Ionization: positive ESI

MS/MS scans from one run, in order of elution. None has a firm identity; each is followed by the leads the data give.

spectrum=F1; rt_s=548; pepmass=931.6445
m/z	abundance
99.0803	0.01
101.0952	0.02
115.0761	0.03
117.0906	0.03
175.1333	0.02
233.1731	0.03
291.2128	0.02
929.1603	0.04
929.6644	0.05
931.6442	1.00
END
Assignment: By mass alone: 117.0906 C6H13O2+, 99.0803 C6H11O+. No confident formula. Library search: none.

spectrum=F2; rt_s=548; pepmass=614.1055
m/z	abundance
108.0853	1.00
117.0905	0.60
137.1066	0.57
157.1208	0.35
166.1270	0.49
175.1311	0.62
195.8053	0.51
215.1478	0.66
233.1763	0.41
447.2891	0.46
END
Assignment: By mass alone: 137.1066 C8H13N2+, 117.0905 C6H13O2+. No confident formula. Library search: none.

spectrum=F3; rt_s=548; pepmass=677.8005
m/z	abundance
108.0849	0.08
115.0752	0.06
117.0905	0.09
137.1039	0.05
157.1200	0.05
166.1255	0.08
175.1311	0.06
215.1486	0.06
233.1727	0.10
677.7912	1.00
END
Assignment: By mass alone: 117.0905 C6H13O2+, 115.0752 C6H11O2+. No confident formula. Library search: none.

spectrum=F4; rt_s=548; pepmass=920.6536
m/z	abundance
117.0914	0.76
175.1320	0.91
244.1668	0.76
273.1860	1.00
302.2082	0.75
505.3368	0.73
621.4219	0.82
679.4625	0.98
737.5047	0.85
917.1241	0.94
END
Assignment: No confident formula. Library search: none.

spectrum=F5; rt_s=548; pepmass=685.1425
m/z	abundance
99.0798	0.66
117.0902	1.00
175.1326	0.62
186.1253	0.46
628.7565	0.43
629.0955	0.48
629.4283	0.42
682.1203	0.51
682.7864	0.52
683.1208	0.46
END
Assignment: By mass alone: 99.0798 C6H11O+. No confident formula. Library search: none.

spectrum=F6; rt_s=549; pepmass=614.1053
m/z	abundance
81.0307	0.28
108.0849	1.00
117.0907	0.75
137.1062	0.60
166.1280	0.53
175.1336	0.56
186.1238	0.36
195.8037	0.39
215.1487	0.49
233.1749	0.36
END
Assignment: By mass alone: 137.1062 C8H13N2+, 117.0907 C6H13O2+. No confident formula. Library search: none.

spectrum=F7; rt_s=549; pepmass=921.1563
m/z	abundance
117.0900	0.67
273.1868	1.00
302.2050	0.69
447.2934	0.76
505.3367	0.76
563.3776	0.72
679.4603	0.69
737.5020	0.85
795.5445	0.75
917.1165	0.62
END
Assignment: No confident formula. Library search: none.

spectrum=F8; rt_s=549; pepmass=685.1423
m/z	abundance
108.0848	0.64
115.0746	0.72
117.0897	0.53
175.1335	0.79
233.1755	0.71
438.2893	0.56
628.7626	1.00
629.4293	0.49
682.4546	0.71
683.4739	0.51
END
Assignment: By mass alone: 115.0746 C6H11O2+. No confident formula. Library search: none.

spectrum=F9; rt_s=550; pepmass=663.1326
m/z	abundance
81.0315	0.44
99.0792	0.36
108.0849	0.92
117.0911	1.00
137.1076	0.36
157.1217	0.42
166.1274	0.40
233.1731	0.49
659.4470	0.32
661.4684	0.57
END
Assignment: By mass alone: 157.1217 C9H17O2+, 117.0911 C6H13O2+. No confident formula. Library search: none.

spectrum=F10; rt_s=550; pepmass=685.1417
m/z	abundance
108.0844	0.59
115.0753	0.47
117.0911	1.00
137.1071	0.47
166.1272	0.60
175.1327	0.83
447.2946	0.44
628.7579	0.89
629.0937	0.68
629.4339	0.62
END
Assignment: By mass alone: 137.1071 C8H13N2+, 117.0911 C6H13O2+, 115.0753 C6H11O2+. No confident formula. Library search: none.

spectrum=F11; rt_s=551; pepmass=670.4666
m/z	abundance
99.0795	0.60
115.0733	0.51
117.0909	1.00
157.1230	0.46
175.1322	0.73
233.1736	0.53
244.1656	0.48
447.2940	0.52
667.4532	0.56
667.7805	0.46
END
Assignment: By mass alone: 117.0909 C6H13O2+. No confident formula. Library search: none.

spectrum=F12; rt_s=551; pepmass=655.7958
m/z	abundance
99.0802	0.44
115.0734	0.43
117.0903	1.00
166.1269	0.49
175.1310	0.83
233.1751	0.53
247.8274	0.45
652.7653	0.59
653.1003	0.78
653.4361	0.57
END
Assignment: By mass alone: 117.0903 C6H13O2+, 99.0802 C6H11O+. No confident formula. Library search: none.

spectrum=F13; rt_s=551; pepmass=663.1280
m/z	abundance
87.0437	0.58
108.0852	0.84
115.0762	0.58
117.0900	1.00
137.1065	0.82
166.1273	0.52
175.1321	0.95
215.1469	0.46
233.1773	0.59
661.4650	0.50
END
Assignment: By mass alone: 137.1065 C8H13N2+, 87.0437 C4H7O2+. No confident formula. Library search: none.

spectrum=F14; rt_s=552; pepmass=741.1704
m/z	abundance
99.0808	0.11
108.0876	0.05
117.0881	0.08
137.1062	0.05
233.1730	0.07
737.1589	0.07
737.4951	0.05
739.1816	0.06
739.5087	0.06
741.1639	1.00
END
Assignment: By mass alone: 137.1062 C8H13N2+. No confident formula. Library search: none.

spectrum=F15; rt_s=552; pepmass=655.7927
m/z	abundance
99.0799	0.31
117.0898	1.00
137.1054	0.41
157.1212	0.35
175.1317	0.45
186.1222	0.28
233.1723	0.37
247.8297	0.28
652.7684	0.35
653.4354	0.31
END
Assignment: By mass alone: 99.0799 C6H11O+. No confident formula. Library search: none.

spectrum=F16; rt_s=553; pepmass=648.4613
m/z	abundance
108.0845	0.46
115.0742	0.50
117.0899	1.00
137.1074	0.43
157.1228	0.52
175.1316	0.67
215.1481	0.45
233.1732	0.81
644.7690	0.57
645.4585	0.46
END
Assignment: By mass alone: 137.1074 C8H13N2+. No confident formula. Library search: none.

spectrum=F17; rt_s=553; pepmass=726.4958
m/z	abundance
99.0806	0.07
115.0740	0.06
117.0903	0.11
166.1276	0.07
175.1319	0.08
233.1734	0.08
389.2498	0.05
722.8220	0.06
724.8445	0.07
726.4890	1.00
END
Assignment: By mass alone: 117.0903 C6H13O2+, 99.0806 C6H11O+. No confident formula. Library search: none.

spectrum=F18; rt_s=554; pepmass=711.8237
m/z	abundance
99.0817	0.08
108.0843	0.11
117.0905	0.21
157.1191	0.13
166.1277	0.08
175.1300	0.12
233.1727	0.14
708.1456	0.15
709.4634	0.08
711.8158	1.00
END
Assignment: By mass alone: 117.0905 C6H13O2+. No confident formula. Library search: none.

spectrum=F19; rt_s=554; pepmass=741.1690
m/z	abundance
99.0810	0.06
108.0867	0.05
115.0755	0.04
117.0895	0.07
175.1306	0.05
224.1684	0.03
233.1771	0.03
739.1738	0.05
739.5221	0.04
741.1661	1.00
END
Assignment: By mass alone: 115.0755 C6H11O2+. No confident formula. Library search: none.

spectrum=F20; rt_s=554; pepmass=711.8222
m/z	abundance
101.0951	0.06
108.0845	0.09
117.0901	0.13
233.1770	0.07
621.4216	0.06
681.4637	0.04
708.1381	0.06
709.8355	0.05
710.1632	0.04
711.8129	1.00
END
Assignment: No confident formula. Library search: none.

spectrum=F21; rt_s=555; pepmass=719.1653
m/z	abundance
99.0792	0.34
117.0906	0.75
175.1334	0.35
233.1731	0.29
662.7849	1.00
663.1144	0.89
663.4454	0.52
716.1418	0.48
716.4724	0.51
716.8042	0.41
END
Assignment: By mass alone: 117.0906 C6H13O2+. No confident formula. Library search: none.

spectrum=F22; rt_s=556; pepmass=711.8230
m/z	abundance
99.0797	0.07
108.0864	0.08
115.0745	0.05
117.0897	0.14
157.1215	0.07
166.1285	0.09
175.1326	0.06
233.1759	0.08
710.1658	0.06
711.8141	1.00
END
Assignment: By mass alone: 157.1215 C9H17O2+. No confident formula. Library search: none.

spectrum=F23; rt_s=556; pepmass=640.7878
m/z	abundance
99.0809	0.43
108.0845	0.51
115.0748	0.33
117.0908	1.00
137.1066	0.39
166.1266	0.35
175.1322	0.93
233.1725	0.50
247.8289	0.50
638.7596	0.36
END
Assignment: By mass alone: 137.1066 C8H13N2+, 117.0908 C6H13O2+, 115.0748 C6H11O2+. No confident formula. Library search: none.

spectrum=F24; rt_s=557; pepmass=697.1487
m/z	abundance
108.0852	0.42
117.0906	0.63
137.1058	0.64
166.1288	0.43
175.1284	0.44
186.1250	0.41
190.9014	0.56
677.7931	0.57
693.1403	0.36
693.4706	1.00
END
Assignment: By mass alone: 117.0906 C6H13O2+. No confident formula. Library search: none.

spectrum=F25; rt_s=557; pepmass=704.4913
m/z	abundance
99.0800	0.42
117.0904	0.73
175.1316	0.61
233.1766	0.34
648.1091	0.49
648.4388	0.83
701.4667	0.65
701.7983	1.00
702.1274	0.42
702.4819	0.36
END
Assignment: By mass alone: 117.0904 C6H13O2+, 99.0800 C6H11O+. No confident formula. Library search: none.

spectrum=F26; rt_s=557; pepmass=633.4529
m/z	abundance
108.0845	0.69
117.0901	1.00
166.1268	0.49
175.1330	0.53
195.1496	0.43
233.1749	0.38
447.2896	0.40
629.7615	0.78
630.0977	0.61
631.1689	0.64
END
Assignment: No confident formula. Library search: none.

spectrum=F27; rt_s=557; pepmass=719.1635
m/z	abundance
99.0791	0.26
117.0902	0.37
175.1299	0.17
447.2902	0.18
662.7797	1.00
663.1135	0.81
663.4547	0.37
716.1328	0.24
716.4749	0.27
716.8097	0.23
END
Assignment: Best ion formula, uncertain: C36H31O16+. This scan alone may not settle the call. Much of the strong signal is not assigned to this ion.

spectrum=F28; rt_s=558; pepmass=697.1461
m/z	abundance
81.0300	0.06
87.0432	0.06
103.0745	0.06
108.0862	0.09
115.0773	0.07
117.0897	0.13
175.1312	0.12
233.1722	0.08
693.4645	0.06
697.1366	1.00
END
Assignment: By mass alone: 87.0432 C4H7O2+. No confident formula. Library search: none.

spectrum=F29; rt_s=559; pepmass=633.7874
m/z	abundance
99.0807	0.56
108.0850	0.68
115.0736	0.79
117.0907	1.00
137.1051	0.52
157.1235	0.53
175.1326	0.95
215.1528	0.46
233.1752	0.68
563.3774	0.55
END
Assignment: By mass alone: 117.0907 C6H13O2+. No confident formula. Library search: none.

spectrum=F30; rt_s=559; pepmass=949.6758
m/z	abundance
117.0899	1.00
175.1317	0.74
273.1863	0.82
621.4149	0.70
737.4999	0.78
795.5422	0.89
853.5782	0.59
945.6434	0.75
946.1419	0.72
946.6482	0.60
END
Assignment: No confident formula. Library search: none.
